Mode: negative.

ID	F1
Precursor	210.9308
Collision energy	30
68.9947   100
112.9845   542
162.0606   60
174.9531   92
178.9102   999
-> Reads as inorganic or metal-containing ion. The spectrum may be mixed. RT 178 s.

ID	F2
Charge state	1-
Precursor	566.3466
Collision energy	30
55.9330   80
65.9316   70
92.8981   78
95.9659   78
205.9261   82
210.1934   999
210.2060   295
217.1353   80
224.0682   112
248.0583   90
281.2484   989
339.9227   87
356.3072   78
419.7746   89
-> The ion is C27H53NO9P-. Much of the strong signal is not assigned to this ion. RT 178 s.

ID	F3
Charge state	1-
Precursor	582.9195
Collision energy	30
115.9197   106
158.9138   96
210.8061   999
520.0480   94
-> Reads as inorganic or metal-containing ion. RT 179 s.

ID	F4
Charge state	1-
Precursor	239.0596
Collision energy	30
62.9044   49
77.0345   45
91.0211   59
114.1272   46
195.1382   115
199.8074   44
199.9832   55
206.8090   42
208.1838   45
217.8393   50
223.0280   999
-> Formula candidates: C8H15O6S- (30% of fragment height). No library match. RT 179 s.

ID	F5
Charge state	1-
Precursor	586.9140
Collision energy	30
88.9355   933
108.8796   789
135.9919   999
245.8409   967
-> Reads as inorganic or metal-containing ion. RT 179 s.

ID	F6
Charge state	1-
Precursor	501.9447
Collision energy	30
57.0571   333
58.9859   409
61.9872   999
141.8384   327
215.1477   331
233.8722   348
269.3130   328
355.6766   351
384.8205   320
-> Reads as inorganic or metal-containing ion. RT 181 s.

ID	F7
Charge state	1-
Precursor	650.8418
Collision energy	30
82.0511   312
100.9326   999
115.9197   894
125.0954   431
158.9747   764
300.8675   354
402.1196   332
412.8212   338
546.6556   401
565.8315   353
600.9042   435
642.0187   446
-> Reads as inorganic or metal-containing ion. RT 182 s.

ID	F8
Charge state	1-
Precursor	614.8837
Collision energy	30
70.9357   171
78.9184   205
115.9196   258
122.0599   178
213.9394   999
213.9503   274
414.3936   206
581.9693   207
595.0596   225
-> Reads as inorganic or metal-containing ion. RT 182 s.

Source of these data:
Mass spectrometer: Thermo Q Exactive HF-X Orbitrap
Run type: pooled QC
Method: reversed phase C30, polarity switching
This injection: sample source: Plasma VLDL Fraction; sec fraction: QC Pool; chromatography: Reversed phase; Thermo Accucore C30 (150 x 2.1 mm, 2.6 µm)
Data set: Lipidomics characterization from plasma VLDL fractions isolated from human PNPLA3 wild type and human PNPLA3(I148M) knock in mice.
